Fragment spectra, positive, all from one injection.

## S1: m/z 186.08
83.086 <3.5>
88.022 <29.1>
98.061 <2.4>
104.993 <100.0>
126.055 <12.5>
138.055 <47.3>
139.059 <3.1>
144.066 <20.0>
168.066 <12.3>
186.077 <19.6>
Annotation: Not annotated. Retention time: 7.7 min.

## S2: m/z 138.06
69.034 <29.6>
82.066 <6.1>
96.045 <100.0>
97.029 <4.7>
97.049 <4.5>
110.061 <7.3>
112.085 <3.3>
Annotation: No confident match or formula. Retention time: 7.8 min.

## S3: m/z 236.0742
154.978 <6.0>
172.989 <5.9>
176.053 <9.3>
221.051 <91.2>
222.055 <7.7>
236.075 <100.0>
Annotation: Unassigned. Retention time: 7.8 min.

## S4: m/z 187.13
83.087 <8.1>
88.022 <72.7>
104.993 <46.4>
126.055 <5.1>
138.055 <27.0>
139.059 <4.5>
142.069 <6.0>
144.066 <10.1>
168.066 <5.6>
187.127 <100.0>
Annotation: Not annotated. Retention time: 8.0 min.

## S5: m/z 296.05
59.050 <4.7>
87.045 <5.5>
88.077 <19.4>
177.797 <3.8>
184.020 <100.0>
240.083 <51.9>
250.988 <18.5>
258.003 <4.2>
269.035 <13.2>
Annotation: Fragments with one fitting formula: 88.077 C4H10NO+, 87.045 C4H7O2+. Retention time: 8.1 min.

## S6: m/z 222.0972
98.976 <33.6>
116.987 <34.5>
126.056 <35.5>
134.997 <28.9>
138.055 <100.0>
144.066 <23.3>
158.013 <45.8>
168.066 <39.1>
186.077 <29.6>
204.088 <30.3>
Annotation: Fragments with one fitting formula: 144.066 C6H10NO3+. Retention time: 8.1 min.

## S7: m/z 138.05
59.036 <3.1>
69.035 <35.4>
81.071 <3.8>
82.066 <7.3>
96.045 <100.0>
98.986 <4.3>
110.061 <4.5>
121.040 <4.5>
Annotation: No confident match or formula. Retention time: 8.1 min.

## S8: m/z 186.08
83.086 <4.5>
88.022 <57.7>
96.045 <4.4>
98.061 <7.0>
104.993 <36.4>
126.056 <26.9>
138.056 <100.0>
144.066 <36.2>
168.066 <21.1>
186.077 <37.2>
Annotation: Unknown. Retention time: 8.3 min.

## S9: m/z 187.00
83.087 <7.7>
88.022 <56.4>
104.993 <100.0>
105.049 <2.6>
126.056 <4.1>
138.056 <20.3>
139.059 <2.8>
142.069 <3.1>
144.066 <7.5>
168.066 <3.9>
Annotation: No annotation. Retention time: 8.4 min.

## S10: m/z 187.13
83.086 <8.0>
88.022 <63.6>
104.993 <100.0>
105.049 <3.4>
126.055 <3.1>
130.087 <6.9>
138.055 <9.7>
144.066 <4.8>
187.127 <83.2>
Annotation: No confident match or formula. Retention time: 8.5 min.

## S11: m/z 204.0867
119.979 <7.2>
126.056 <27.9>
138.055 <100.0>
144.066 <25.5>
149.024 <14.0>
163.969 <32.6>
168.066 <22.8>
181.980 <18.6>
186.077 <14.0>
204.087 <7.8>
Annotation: Fragments with one fitting formula: 144.066 C6H10NO3+, 138.055 C7H8NO2+, 126.056 C6H8NO2+. Retention time: 8.6 min.

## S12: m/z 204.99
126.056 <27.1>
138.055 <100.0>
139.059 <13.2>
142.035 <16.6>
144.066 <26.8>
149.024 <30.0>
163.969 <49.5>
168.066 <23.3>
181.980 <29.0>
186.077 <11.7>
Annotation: Not annotated. Retention time: 8.9 min.

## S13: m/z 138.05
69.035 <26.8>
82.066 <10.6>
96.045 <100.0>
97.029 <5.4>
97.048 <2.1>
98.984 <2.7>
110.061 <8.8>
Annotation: Unknown. Retention time: 8.9 min.

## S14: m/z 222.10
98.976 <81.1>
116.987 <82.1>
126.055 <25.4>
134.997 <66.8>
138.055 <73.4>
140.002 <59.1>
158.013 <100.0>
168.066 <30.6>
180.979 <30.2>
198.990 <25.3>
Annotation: Fragments with one fitting formula: 168.066 C8H10NO3+. Retention time: 8.9 min.

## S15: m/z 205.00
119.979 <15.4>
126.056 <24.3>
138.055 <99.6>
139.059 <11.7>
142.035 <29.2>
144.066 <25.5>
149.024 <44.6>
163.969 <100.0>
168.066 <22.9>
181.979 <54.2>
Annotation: No annotation. Retention time: 9.1 min.

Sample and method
Instrument: Q Exactive
Preparation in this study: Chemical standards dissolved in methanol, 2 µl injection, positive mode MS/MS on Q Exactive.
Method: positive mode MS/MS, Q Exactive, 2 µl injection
Run type: standard
Extract: methanol
Material: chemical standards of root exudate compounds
Project: Library of exudate compounds
